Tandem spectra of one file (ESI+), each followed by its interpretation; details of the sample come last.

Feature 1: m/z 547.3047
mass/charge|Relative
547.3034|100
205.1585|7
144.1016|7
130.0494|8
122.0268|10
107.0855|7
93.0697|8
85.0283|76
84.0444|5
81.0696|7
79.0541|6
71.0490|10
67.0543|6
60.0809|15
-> Ion C26H47N2O8S+, likely [M+NH4]+ of C26H43NO8S; structure open. A better scan would help confirm this. RT 5.0 min.

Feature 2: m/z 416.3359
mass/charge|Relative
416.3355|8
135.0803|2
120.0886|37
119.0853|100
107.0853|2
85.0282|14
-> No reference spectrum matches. Formula: undetermined. Small ions: 119.0853 C9H11+, 85.0282 C4H5O2+. RT 6.6 min.

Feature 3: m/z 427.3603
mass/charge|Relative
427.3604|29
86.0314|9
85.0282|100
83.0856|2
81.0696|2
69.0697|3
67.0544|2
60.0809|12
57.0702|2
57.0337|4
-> Ion formula C25H48NO4+; adduct and structure open. Likely class: Fatty Acyls. What was isolated is the M+1 isotope of that ion. RT 7.4 min.

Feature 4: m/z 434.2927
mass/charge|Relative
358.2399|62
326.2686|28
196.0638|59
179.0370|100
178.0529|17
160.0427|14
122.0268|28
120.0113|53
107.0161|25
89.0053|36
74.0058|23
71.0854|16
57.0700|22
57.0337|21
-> Tentatively CCCCCCCCCCCCCCCC(=O)NC(CSCC(O)CO)C(=O)O or a related isomer (C22H43NO5S, [M+H]+). Likely class: Carboxylic acids and derivatives. RT 7.9 min.
Chance of each structure for C22H43NO5S [M+H]+: CCCCCCCCCCCCCCCC(=O)NC(CSCC(O)CO)C(=O)O: 0.51 | CCCCCCCCCCCCCCCC(=O)NC(CSC(CO)CO)C(=O)O: 0.09 | other: 0.40

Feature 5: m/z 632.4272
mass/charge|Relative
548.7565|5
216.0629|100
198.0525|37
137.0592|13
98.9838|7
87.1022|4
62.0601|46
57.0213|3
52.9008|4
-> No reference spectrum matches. Candidate ion formulas, none certain: C33H63NO8P+ (83% of fragment height). The first would be C33H62NO8P as [M+H]+. Small ions: 62.0601 C2H8NO+. RT 9.0 min.

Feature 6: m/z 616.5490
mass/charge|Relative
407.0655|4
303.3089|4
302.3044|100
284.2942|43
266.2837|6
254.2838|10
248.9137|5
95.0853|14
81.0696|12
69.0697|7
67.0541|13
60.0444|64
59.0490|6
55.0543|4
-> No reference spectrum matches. Candidate ion formulas, none certain: C36H74NO6+ (79% of fragment height). Small ions: 95.0853 C7H11+, 67.0541 C5H7+, 60.0444 C2H6NO+. RT 6.7 min.

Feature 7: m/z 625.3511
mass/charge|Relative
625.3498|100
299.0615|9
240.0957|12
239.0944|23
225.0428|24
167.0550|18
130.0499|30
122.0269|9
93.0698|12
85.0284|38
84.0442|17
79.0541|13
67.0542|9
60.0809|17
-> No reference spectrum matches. Formula: undetermined. Small ions: 130.0499 C5H8NO3+, 85.0284 C4H5O2+, 84.0442 C4H6NO+. Often a marker: 85.0284 (the acylcarnitine marker), 84.0442 (glutamate or glutamine fragment); isomers are possible. RT 5.4 min.

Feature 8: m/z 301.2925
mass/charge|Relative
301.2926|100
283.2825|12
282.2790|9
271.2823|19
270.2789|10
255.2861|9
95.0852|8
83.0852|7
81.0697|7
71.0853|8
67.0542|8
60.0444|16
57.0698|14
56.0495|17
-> Ion formula C18H38NO2+; adduct and structure open. What was isolated is the M+1 isotope of that ion. RT 7.1 min.

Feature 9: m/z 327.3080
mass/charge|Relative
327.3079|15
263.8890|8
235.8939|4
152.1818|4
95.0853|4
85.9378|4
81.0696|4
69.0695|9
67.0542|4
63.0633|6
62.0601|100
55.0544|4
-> Likely the lipid NAE 18:1 (C20H39NO2, [M+H]+). What was isolated is the M+1 isotope of that ion. RT 8.7 min.

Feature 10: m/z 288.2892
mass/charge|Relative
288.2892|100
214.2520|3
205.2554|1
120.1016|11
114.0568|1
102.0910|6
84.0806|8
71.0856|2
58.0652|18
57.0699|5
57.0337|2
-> Ion C17H38NO2+, likely [M]+ of C17H38NO2; structure open. RT 5.9 min.
Chance of each structure for C17H38NO2 [M]+: dodecyl-bis(2-hydroxyethyl)-methylazanium, CCCCCCCCCCCC[N+](C)(CCO)CCO: 0.50 | 2,3-dihydroxypropyl-dodecyl-dimethylazanium, CCCCCCCCCCCC[N+](C)(C)CC(O)CO: 0.06 | other: 0.44

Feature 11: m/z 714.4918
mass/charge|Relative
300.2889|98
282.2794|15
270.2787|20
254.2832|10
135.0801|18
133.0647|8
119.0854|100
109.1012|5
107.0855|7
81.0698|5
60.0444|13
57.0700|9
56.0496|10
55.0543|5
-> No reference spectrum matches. Candidate ion formulas, none certain: C42H68NO8+ (100% of fragment height). The first would be C42H67NO8 as [M+H]+. Small ions: 135.0801 C9H11O+, 119.0854 C9H11+, 60.0444 C2H6NO+. RT 6.8 min.

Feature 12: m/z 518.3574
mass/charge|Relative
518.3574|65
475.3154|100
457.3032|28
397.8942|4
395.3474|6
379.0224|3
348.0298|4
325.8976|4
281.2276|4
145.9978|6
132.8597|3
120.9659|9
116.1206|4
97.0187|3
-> Likely the lipid LPE O-20:0 (C25H54NO6P, [M+Na]+). RT 9.0 min.

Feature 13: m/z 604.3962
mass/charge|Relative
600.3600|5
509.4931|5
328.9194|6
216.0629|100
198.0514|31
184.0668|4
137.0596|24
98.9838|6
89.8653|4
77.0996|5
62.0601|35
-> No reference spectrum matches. Candidate ion formulas, none certain: C31H59NO8P+ (69% of fragment height). Small ions: 137.0596 C8H9O2+, 62.0601 C2H8NO+. RT 8.5 min.

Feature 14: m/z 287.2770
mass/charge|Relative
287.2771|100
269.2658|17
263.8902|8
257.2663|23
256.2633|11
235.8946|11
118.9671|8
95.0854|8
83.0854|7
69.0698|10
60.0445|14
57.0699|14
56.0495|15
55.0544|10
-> Best ion formula, uncertain: C17H36NO2+. What was isolated is the M+1 isotope of that ion. RT 6.6 min.

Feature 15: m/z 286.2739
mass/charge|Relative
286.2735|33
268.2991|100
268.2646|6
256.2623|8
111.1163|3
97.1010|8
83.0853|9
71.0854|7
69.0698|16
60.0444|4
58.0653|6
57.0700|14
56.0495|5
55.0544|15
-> Ion formula C17H36NO2+; adduct and structure open. RT 7.0 min.

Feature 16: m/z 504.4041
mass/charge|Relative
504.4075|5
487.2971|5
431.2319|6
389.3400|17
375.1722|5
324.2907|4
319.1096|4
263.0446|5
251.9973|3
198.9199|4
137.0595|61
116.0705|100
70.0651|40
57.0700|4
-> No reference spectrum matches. Candidate ion formulas, none certain: C31H54NO4+ (59% of fragment height). The first would be C31H53NO4 as [M+H]+. Small ions: 116.0705 C5H10NO2+, 70.0651 C4H8N+. Often a marker: 70.0651 (proline immonium); isomers are possible. RT 8.8 min.

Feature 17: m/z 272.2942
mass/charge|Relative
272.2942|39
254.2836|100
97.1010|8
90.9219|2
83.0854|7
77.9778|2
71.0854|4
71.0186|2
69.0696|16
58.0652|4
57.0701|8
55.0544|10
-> A weak lead: SPB 17:0;O, C17H37NO, [M+H]+. RT 6.7 min.

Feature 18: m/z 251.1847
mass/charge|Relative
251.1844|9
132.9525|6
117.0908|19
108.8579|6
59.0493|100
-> [M+H]+ of C12H26O5; best candidate, uncertain: Tetrapropylene glycol, CC(O)COC(C)COC(C)COC(C)CO. Likely class: Organooxygen compounds. RT 9.2 min.
Chance of each structure for C12H26O5 [M+H]+: Tetrapropylene glycol, CC(O)COC(C)COC(C)COC(C)CO: 0.69 | other: 0.31

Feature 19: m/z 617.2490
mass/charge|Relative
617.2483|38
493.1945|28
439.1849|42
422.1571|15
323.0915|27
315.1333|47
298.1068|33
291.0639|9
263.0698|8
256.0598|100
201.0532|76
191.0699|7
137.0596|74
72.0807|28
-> Ion C34H37N2O9+, likely [M+H]+ of C34H36N2O9; structure open. RT 5.2 min.

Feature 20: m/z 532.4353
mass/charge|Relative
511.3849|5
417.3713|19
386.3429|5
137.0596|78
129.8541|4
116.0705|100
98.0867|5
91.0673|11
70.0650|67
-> Best ion formula, uncertain: C33H58NO4+. RT 9.2 min.

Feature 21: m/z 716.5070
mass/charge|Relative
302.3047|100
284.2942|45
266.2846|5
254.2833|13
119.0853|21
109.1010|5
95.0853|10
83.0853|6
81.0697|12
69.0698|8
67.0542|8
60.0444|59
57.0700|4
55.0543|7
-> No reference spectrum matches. Candidate ion formulas, none certain: C42H70NO8+ (98% of fragment height); C35H75NO11P+ (98% of fragment height). Small ions: 119.0853 C9H11+, 81.0697 C6H9+, 60.0444 C2H6NO+. RT 6.7 min.

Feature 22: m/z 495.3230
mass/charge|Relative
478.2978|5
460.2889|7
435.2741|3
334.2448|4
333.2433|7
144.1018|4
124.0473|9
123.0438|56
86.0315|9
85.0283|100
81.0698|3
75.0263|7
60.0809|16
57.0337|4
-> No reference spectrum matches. Candidate ion formulas, none certain: C27H47N2O4S+ (88% of fragment height). Small ions: 123.0438 C7H7O2+, 85.0283 C4H5O2+, 60.0809 C3H10N+. Often a marker: 85.0283 (the acylcarnitine marker); isomers are possible. RT 5.9 min.

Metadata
Species: Mus musculus
MS platform: Q Exactive
Preparation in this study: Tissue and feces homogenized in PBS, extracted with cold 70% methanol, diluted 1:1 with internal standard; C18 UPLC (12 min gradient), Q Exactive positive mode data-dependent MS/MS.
Material: feces
Extract: 70% methanol
Genotype: Baat knockout
Title: BAAT knockout mouse metabolome
Repository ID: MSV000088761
